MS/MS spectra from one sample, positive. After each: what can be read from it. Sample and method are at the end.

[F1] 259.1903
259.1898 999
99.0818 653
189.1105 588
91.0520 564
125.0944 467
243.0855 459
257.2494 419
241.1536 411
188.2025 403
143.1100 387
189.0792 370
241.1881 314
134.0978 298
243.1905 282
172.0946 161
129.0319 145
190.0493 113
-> Tentative composition C14H27O4+. A better scan would help confirm this. RT 5.5 min.

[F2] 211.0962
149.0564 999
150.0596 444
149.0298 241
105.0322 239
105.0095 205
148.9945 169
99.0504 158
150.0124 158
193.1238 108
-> Composition C11H15O4+; not identified further. A better scan would help confirm this. Some main peaks are unassigned, so the spectrum may be mixed. RT 5.7 min.

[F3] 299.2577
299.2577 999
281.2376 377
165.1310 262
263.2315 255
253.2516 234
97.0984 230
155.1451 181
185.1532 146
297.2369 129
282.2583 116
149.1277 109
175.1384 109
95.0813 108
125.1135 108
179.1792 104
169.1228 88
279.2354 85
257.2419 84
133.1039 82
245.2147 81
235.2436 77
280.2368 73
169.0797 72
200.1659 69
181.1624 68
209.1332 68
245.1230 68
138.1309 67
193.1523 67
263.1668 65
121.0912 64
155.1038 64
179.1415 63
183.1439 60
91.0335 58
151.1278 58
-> Tentative composition C18H35O3+. Some main peaks are unassigned, so the spectrum may be mixed. RT 5.6 min.

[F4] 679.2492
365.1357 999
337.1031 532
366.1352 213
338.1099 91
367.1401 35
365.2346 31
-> Likely formula C19H20O5 ([2M+Na]+, ion C38H40NaO10+). This ion alone may not settle the call. Confidence 0.73. RT 5.6 min.

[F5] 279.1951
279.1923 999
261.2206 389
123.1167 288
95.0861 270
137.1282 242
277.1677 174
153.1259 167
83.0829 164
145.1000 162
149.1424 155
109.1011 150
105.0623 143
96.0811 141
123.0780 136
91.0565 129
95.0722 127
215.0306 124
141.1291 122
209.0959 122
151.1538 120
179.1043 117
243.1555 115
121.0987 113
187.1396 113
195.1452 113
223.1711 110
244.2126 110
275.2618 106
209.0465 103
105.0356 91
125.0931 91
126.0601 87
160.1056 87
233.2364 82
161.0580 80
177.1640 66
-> Tentative composition C15H28NaO3+. This ion alone may not settle the call. RT 5.6 min.

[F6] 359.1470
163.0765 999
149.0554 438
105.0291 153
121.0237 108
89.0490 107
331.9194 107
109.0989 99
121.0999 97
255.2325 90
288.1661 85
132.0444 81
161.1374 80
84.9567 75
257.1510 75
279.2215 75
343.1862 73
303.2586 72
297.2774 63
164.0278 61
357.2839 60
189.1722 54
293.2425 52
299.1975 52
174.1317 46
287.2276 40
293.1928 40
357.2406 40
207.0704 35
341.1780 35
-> Composition C20H23O6+; not identified further. A better scan would help confirm this. Confidence 0.94. RT 5.5 min.
Possible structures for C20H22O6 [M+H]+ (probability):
  Triethylene glycol dibenzoate, O=C(OCCOCCOCCOC(=O)c1ccccc1)c1ccccc1 0.11
  1-(2-benzoyloxy-3-hydroxypropoxy)propan-2-yl benzoate, CC(COCC(CO)OC(=O)c1ccccc1)OC(=O)c1ccccc1 (in silico) 0.03
  something else 0.86
Assigned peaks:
  121.0999 C9H13+
  163.0765 C10H11O2+
  257.1510 C17H21O2+

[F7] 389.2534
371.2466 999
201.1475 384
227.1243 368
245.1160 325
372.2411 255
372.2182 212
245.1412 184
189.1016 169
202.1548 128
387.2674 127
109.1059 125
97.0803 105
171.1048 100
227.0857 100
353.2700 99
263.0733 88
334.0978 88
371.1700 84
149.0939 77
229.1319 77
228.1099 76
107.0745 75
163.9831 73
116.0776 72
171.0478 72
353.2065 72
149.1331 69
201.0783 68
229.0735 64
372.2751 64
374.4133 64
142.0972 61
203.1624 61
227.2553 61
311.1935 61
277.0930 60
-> Composition C20H37O7+; not identified further. A better scan would help confirm this. Some main peaks are unassigned, so the spectrum may be mixed. RT 5.5 min.

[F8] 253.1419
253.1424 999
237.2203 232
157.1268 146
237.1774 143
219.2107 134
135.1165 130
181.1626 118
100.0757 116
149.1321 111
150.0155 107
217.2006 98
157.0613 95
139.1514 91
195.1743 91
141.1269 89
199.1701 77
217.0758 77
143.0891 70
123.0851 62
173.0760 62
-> Tentative composition C14H21O4+. A better scan would help confirm this. RT 5.7 min.

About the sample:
Source: Homo sapiens
Instrument: maXis
Treatment: decomposition of donor body outdoors
Clinical group: deceased
Extract: 80% methanol
Material: skin swab
Method: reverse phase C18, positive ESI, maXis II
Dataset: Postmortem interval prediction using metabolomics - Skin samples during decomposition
